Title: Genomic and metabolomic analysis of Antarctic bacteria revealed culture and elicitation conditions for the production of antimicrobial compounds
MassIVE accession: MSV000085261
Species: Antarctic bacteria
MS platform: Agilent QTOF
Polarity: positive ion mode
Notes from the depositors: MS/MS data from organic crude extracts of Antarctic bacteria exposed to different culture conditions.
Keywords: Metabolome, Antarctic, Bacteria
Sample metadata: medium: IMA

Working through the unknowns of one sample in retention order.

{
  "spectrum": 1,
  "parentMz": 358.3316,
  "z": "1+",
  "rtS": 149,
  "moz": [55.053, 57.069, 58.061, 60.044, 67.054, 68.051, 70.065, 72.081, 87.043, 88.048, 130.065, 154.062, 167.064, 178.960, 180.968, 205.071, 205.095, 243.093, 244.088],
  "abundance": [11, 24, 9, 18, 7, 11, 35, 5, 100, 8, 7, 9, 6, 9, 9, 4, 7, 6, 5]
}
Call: Ion C21H44NO3+, likely [M+H]+ of C21H43NO3; structure open. Estimated probability 0.84.
Peak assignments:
m/z 55.053 C4H7+
m/z 57.069 C4H9+
m/z 60.044 C2H6NO+
m/z 67.054 C5H7+
m/z 68.051 C4H6N+
m/z 70.065 C4H8N+
m/z 72.081 C4H10N+
m/z 87.043 C4H7O2+

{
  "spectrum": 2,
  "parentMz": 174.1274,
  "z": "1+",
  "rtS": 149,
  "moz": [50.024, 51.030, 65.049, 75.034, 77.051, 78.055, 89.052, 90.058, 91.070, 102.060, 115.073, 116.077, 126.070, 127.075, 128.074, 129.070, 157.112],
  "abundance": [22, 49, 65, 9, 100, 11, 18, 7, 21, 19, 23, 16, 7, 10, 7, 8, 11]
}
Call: Composition C12H16N+; not identified further. This scan alone may not settle the call. Much of the strong signal is not assigned to this ion.

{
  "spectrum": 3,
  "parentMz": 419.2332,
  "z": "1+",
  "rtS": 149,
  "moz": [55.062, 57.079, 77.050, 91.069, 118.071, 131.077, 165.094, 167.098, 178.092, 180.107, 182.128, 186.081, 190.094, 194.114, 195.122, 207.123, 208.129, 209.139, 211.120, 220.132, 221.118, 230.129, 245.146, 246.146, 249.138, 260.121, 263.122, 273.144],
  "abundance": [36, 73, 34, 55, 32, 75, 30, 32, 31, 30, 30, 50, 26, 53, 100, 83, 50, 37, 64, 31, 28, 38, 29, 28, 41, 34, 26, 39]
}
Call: Formula: undetermined. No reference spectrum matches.

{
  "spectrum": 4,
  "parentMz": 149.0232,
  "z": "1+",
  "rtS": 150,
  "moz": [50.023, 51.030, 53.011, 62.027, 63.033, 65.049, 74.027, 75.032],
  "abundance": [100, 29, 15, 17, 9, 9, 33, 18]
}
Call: Best ion formula, uncertain: C8H5O3+. Much of the strong signal is not assigned to this ion.

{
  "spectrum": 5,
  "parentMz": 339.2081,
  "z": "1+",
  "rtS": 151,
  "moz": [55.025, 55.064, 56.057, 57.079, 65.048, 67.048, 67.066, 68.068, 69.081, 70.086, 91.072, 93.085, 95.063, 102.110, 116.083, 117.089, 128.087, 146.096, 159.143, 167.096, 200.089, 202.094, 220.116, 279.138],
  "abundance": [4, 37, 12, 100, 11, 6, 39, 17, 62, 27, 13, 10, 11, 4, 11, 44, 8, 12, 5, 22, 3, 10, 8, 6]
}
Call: Best ion formula, uncertain: C21H27N2O2+. This scan alone may not settle the call. Much of the strong signal is not assigned to this ion.

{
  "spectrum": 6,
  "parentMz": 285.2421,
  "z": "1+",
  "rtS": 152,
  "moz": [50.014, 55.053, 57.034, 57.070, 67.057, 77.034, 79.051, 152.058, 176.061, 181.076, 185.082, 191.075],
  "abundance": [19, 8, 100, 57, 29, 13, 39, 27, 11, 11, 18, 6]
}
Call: Ion C17H33O3+, likely [M+H]+ of C17H32O3; structure open. This scan alone may not settle the call. Estimated probability 0.80.
Peak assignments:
m/z 55.053 C4H7+
m/z 57.034 C3H5O+
m/z 57.070 C4H9+

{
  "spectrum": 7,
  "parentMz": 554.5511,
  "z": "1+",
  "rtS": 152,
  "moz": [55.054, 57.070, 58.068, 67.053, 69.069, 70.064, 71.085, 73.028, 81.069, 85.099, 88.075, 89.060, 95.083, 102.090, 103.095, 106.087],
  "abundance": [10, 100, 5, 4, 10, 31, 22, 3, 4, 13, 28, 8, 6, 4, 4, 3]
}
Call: Best ion formula, uncertain: C35H72NO3+. Estimated probability 0.88.
Peak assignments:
m/z 55.054 C4H7+
m/z 57.070 C4H9+
m/z 69.069 C5H9+
m/z 71.085 C5H11+

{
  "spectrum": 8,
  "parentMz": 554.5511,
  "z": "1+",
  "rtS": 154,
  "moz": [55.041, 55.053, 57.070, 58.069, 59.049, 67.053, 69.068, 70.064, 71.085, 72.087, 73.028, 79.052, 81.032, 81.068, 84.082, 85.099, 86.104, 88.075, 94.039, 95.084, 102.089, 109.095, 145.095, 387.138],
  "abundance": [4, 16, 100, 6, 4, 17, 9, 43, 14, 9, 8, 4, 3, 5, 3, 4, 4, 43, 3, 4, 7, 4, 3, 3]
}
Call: Best ion formula, uncertain: C35H72NO3+. Estimated probability 0.88.
Peak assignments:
m/z 55.053 C4H7+
m/z 57.070 C4H9+
m/z 59.049 C3H7O+
m/z 67.053 C5H7+
m/z 69.068 C5H9+
m/z 71.085 C5H11+
m/z 73.028 C3H5O2+
m/z 85.099 C6H13+

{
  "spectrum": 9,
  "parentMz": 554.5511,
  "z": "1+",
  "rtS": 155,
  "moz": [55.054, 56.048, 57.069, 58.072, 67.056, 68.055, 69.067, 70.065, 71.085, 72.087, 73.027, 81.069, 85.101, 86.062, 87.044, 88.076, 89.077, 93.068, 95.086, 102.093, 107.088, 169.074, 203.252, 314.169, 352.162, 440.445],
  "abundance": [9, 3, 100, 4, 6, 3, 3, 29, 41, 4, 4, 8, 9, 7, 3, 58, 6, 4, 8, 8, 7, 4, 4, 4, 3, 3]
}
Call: Best ion formula, uncertain: C35H72NO3+. Estimated probability 0.88.
Peak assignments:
m/z 55.054 C4H7+
m/z 57.069 C4H9+
m/z 67.056 C5H7+
m/z 71.085 C5H11+
m/z 73.027 C3H5O2+
m/z 81.069 C6H9+
m/z 85.101 C6H13+
m/z 93.068 C7H9+
m/z 95.086 C7H11+

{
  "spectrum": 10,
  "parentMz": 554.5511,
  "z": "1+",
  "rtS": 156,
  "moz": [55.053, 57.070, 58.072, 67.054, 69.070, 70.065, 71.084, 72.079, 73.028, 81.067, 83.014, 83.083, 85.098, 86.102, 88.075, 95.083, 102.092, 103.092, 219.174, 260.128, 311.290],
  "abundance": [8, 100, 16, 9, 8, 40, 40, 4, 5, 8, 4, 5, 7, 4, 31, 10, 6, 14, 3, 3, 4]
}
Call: Best ion formula, uncertain: C35H72NO3+. Estimated probability 0.88.
Peak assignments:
m/z 55.053 C4H7+
m/z 57.070 C4H9+
m/z 67.054 C5H7+
m/z 69.070 C5H9+
m/z 71.084 C5H11+
m/z 73.028 C3H5O2+

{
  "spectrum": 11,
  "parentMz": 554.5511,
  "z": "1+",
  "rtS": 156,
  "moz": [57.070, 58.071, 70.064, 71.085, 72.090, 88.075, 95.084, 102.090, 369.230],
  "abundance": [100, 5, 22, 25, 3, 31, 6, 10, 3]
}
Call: Best ion formula, uncertain: C35H72NO3+. Estimated probability 0.88.
Peak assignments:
m/z 57.070 C4H9+
m/z 71.085 C5H11+
m/z 95.084 C7H11+

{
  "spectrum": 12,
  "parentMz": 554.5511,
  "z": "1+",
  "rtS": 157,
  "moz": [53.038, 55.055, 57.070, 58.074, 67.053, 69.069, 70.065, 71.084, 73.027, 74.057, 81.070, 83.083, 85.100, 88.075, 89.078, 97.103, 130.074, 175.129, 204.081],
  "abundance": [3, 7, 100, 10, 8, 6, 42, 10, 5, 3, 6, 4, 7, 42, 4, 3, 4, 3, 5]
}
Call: Best ion formula, uncertain: C35H72NO3+. Estimated probability 0.88.
Peak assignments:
m/z 55.055 C4H7+
m/z 57.070 C4H9+
m/z 67.053 C5H7+
m/z 69.069 C5H9+
m/z 71.084 C5H11+
m/z 73.027 C3H5O2+
m/z 81.070 C6H9+
m/z 85.100 C6H13+

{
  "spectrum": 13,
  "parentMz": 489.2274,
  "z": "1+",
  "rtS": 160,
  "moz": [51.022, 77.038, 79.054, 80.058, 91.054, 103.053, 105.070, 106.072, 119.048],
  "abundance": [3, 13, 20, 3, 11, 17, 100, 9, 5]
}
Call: By mass alone: 105.070 C8H9+, 91.054 C7H7+. Ranked ion formulas (unconfirmed): C21H38NaO11+, score 0.11. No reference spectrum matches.

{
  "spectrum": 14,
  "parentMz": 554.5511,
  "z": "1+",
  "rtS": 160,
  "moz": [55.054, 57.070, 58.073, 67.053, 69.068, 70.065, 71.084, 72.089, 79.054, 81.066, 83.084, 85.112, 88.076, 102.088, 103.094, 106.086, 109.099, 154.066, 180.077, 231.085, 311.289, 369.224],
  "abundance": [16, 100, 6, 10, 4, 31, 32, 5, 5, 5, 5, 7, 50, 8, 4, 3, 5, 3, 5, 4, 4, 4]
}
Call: Best ion formula, uncertain: C35H72NO3+. Estimated probability 0.88.
Peak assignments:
m/z 55.054 C4H7+
m/z 57.070 C4H9+
m/z 67.053 C5H7+
m/z 71.084 C5H11+
m/z 79.054 C6H7+
m/z 83.084 C6H11+

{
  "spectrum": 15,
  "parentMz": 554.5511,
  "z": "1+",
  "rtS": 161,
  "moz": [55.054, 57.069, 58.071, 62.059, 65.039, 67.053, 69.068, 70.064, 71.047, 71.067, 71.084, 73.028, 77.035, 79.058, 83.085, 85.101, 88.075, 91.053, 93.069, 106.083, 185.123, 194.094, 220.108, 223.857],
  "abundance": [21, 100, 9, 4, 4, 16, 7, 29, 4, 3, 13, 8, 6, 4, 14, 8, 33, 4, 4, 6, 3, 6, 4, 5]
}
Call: Best ion formula, uncertain: C35H72NO3+. Estimated probability 0.88.
Peak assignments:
m/z 55.054 C4H7+
m/z 57.069 C4H9+
m/z 65.039 C5H5+
m/z 67.053 C5H7+
m/z 71.084 C5H11+
m/z 73.028 C3H5O2+
m/z 83.085 C6H11+
m/z 85.101 C6H13+

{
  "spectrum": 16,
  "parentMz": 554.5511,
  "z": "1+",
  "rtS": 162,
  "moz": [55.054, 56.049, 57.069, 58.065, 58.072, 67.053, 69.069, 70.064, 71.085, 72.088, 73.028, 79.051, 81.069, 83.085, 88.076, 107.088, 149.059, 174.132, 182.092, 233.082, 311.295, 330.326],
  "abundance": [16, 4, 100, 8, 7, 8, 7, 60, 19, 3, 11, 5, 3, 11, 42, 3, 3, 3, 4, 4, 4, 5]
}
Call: Best ion formula, uncertain: C35H72NO3+. Estimated probability 0.88.
Peak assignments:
m/z 55.054 C4H7+
m/z 57.069 C4H9+
m/z 67.053 C5H7+
m/z 69.069 C5H9+
m/z 71.085 C5H11+
m/z 73.028 C3H5O2+
m/z 83.085 C6H11+

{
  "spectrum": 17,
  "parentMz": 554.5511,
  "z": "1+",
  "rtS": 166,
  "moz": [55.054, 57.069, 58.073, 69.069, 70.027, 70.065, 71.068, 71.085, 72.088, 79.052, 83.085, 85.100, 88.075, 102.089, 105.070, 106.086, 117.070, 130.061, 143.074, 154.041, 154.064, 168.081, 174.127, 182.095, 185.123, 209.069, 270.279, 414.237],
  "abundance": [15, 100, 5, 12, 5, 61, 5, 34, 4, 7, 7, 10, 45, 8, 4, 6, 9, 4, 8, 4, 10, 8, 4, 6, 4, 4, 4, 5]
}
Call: Best ion formula, uncertain: C35H72NO3+. Estimated probability 0.88.
Peak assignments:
m/z 55.054 C4H7+
m/z 57.069 C4H9+
m/z 69.069 C5H9+
m/z 71.085 C5H11+
m/z 79.052 C6H7+
m/z 83.085 C6H11+
m/z 85.100 C6H13+
m/z 117.070 C9H9+
m/z 270.279 C17H36NO+

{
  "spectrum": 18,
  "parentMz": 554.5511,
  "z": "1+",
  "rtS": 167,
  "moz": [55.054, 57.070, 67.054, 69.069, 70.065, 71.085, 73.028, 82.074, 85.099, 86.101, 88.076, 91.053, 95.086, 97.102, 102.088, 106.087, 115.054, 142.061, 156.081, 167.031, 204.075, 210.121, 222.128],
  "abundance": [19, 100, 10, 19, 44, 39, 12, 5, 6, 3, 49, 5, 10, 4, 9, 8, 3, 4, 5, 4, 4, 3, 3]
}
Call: Best ion formula, uncertain: C35H72NO3+. Estimated probability 0.88.
Peak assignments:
m/z 55.054 C4H7+
m/z 57.070 C4H9+
m/z 67.054 C5H7+
m/z 69.069 C5H9+
m/z 71.085 C5H11+
m/z 73.028 C3H5O2+
m/z 85.099 C6H13+
m/z 91.053 C7H7+
m/z 95.086 C7H11+

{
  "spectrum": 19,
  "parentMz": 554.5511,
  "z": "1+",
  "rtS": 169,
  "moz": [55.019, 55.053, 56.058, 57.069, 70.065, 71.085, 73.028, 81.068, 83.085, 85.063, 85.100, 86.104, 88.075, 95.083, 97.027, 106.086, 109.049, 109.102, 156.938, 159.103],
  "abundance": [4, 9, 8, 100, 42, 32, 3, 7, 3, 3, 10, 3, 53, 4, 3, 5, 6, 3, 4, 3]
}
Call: Best ion formula, uncertain: C35H72NO3+. Estimated probability 0.88.
Peak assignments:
m/z 55.053 C4H7+
m/z 57.069 C4H9+
m/z 71.085 C5H11+
m/z 85.100 C6H13+
